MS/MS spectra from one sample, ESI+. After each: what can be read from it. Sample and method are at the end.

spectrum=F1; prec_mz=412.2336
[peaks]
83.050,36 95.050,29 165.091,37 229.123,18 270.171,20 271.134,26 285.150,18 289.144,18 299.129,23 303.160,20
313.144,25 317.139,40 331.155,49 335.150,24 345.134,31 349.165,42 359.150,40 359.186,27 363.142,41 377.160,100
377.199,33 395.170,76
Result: Precursor loses H2O + NH3 to 377.199. By mass alone: 95.050 C6H7O+, 83.050 C5H7O+. Retention 6.3 min.

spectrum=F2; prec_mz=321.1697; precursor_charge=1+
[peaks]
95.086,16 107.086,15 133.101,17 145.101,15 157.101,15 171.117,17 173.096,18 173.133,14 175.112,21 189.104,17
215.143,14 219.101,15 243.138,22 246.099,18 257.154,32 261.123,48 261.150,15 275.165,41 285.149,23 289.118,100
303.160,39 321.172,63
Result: The ion is C18H25O5+. Retention 6.3 min.
Peak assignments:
  321.172 C18H25O5+ precursor
  303.160 C18H23O4+
  285.149 C18H21O3+
  275.165 C17H23O3+
  261.150 C16H21O3+
  257.154 C17H21O2+
  243.138 C16H19O2+
  215.143 C15H19O+
  175.112 C12H15O+
  173.133 C13H17+
  173.096 C12H13O+
  171.117 C13H15+
  157.101 C12H13+
  107.086 C8H11+
  95.086 C7H11+

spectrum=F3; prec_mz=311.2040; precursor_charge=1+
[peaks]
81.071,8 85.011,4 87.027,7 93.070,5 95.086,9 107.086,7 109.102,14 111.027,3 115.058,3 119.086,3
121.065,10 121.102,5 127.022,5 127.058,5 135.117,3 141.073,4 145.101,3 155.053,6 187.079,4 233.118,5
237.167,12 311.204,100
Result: Tentative formulas, best first: C18H31O2S+ (91% of fragment height). Under C18H31O2S+: fragment formulas: 237.167 C15H25S+, 187.079 C9H15O2S+, 155.053 C8H11OS+, 141.073 C8H13S+, 135.117 C10H15+, 127.058 C7H11S+, 127.022 C6H7OS+, 121.102 C9H13+, 121.065 C8H9O+, 119.086 C9H11+, 115.058 C6H11S+, 111.027 C6H7S+, 109.102 C8H13+, 107.086 C8H11+, 95.086 C7H11+, 93.070 C7H9+, 87.027 C4H7S+, 85.011 C4H5S+, 81.071 C6H9+. Retention 6.3 min.

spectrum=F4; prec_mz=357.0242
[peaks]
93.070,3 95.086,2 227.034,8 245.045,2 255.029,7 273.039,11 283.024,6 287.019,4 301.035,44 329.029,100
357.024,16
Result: C17H9O9+; most likely C17H8O9 as [M+H]+. No structure assigned. Retention 6.3 min.
Peak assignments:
  357.024 C17H9O9+ precursor
  329.029 C16H9O8+
  301.035 C15H9O7+
  273.039 C14H9O6+
  227.034 C13H7O4+

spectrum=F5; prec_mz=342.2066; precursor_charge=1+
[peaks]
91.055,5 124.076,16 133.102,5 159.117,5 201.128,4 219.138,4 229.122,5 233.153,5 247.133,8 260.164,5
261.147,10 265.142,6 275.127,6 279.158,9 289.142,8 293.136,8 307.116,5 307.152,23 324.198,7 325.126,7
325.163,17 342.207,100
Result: The ion is C21H28NO3+. Retention 6.3 min.
Peak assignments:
  342.207 C21H28NO3+ precursor
  247.133 C15H19O3+
  229.122 C15H17O2+
  219.138 C14H19O2+
  201.128 C14H17O+
  159.117 C12H15+
  124.076 C7H10NO+
  91.055 C7H7+

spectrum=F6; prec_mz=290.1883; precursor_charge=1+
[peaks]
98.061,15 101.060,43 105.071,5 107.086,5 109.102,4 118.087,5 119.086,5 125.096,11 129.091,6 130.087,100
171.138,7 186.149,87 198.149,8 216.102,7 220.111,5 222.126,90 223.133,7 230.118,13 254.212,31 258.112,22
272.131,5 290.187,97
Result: Tentative formulas, best first: C14H29NO3P+ (74% of fragment height). Precursor loses HCl to 254.212, C5H8 to 222.126. By mass alone: 171.138 C10H19O2+, 130.087 C6H12NO2+, 129.091 C7H13O2+, 125.096 C8H13O+, 119.086 C9H11+, 101.060 C5H9O2+, 98.061 C5H8NO+. Retention 6.3 min.

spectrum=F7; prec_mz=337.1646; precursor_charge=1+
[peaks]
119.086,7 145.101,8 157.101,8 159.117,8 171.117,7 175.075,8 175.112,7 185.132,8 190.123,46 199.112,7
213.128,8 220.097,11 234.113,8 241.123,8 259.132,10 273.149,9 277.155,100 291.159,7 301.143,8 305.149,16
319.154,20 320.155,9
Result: By mass alone: 171.117 C13H15+, 159.117 C12H15+, 157.101 C12H13+, 119.086 C9H11+. Retention 6.4 min.

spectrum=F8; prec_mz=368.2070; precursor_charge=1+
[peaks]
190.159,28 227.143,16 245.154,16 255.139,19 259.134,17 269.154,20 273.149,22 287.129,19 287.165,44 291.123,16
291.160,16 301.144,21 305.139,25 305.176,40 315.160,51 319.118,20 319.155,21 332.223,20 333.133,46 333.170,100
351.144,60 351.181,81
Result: Precursor loses NH3 to 351.181, H2O + NH3 to 333.170. Retention 6.4 min.

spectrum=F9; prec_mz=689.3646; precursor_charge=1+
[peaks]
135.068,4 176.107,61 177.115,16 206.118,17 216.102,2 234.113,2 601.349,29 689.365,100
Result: Tentative formulas, best first: C36H53N2O11+ (100% of fragment height). Retention 6.4 min.

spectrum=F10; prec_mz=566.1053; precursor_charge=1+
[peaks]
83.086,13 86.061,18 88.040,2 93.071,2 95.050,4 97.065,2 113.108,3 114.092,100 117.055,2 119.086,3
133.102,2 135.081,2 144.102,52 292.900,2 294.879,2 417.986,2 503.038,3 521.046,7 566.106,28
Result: By mass alone: 144.102 C7H14NO2+, 114.092 C6H12NO+, 86.061 C4H8NO+, 83.086 C6H11+. Retention 6.4 min.

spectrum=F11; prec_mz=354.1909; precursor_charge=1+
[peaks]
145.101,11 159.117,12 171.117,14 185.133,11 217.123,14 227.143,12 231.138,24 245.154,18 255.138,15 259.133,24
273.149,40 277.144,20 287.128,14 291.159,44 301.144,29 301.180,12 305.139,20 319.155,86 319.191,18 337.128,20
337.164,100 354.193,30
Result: C18H28NO6+; most likely C18H24O6 as [M+NH4]+. No structure assigned. Retention 6.4 min.
Peak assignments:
  354.193 C18H28NO6+ precursor
  319.155 C18H23O5+
  305.139 C17H21O5+
  301.144 C18H21O4+
  287.128 C17H19O4+
  277.144 C16H21O4+
  273.149 C17H21O3+
  259.133 C16H19O3+
  255.138 C17H19O2+
  245.154 C16H21O2+
  231.138 C15H19O2+
  227.143 C16H19O+
  217.123 C14H17O2+
  185.133 C14H17+
  171.117 C13H15+
  159.117 C12H15+

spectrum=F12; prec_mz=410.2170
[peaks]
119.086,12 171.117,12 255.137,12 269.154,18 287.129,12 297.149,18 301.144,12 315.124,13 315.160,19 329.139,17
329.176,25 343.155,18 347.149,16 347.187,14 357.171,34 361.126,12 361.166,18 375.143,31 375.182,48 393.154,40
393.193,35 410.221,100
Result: Precursor loses NH3 to 393.193, H2O + NH3 to 375.182. By mass alone: 171.117 C13H15+, 119.086 C9H11+. Retention 6.5 min.

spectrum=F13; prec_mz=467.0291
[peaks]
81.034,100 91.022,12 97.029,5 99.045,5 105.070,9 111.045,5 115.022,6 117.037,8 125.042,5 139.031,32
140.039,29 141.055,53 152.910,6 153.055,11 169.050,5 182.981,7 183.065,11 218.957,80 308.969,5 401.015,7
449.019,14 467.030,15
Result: Precursor loses H2O to 449.019. By mass alone: 153.055 C8H9O3+, 141.055 C7H9O3+, 111.045 C6H7O2+, 105.070 C8H9+, 81.034 C5H5O+. Retention 6.5 min.

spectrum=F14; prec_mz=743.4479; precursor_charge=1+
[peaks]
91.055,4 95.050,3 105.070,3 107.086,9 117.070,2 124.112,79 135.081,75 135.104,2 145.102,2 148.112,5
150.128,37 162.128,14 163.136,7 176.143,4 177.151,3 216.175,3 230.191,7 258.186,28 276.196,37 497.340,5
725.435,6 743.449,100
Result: Tentative formulas, best first: C41H63N2O10+ (94% of fragment height). If right, neutral C41H62N2O10, [M+H]+. Under C41H63N2O10+: fragments: 497.340 C30H45N2O4+, 276.196 C17H26NO2+, 258.186 C17H24NO+, 230.191 C16H24N+, 176.143 C12H18N+, 162.128 C11H16N+, 150.128 C10H16N+, 148.112 C10H14N+, 135.081 C9H11O+, 124.112 C8H14N+, 107.086 C8H11+, 91.055 C7H7+. Retention 6.5 min.

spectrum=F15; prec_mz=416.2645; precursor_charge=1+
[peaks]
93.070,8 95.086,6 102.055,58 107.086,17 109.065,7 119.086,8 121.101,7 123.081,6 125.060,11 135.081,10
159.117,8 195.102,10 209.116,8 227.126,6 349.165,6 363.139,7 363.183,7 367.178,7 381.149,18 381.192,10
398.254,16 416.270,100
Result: Precursor loses H2O to 398.254. By mass alone: 159.117 C12H15+, 135.081 C9H11O+, 125.060 C7H9O2+, 123.081 C8H11O+, 121.101 C9H13+, 119.086 C9H11+, 109.065 C7H9O+, 107.086 C8H11+, 102.055 C4H8NO2+, 95.086 C7H11+, 93.070 C7H9+. Retention 6.6 min.

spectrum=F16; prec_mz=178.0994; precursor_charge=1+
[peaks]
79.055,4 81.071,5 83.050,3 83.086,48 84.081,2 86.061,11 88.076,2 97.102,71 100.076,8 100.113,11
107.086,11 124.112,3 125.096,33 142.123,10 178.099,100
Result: Tentatively 8-chlorooctanamide, NC(=O)CCCCCCCCl (C8H16ClNO, [M+H]+). Likely class: Fatty Acyls. Retention 6.6 min.
Peak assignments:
  178.099 C8H17ClNO+ precursor
  142.123 C8H16NO+
  100.113 C6H14N+
  100.076 C5H10NO+
  97.102 C7H13+
  86.061 C4H8NO+
  83.086 C6H11+
  81.071 C6H9+
  79.055 C6H7+
Chance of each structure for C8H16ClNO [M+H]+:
  8-chlorooctanamide, NC(=O)CCCCCCCCl 0.64
  not listed 0.36

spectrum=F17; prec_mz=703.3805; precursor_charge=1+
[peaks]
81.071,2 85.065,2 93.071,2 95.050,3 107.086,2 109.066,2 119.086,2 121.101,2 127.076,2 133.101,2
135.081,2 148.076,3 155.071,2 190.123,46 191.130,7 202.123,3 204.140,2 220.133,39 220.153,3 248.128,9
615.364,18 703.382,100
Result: By mass alone: 107.086 C8H11+, 81.071 C6H9+. Retention 6.6 min.

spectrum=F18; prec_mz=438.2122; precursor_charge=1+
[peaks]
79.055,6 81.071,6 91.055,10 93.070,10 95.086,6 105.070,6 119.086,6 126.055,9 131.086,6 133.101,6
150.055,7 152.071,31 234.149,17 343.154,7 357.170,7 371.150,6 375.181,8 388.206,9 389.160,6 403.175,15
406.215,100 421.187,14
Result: The ion is C22H32NO8+. Retention 6.6 min.

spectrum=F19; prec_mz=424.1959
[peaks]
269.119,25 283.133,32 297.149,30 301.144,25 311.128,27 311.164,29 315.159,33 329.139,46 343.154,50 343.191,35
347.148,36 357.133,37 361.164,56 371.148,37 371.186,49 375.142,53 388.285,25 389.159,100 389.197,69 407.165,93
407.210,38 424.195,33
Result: C21H30NO8+; most likely C21H26O8 as [M+NH4]+. No structure assigned. Retention 6.6 min.

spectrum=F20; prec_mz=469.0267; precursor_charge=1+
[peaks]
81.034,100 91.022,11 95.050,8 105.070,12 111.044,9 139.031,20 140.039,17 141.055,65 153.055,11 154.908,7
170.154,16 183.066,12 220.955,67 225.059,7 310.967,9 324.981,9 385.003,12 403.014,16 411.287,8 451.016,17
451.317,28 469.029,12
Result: By mass alone: 170.154 C10H20NO+, 153.055 C8H9O3+, 141.055 C7H9O3+, 111.044 C6H7O2+, 105.070 C8H9+, 95.050 C6H7O+, 81.034 C5H5O+. Retention 6.6 min.

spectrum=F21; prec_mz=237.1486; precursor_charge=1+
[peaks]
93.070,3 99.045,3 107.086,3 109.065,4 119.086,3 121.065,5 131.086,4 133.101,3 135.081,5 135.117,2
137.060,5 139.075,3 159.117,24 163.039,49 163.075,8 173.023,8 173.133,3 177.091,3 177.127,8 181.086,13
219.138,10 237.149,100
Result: The ion is C14H21O3+. Retention 6.6 min.
Peak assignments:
  237.149 C14H21O3+ precursor
  219.138 C14H19O2+
  181.086 C10H13O3+
  177.127 C12H17O+
  177.091 C11H13O2+
  173.133 C13H17+
  163.075 C10H11O2+
  159.117 C12H15+
  139.075 C8H11O2+
  137.060 C8H9O2+
  135.117 C10H15+
  135.081 C9H11O+
  131.086 C10H11+
  121.065 C8H9O+
  119.086 C9H11+
  109.065 C7H9O+
  107.086 C8H11+
  99.045 C5H7O2+
  93.070 C7H9+

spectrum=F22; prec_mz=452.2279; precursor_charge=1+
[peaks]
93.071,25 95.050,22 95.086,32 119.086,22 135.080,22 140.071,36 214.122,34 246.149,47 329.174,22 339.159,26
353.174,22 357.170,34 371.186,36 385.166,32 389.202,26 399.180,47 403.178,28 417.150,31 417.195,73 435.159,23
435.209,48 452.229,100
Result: The ion is C23H34NO8+. Retention 6.7 min.
Peak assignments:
  452.229 C23H34NO8+ precursor
  385.166 C22H25O6+
  371.186 C22H27O5+
  357.170 C21H25O5+
  339.159 C21H23O4+
  246.149 C15H20NO2+
  135.080 C9H11O+
  119.086 C9H11+
  95.086 C7H11+
  95.050 C6H7O+
  93.071 C7H9+

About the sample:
Source given for the study: environmental samples
Instrument: Q Exactive
Sample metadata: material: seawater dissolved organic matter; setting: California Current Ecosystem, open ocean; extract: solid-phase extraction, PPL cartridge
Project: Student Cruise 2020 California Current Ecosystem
Keywords: DOM, Ocean, CCE
MassIVE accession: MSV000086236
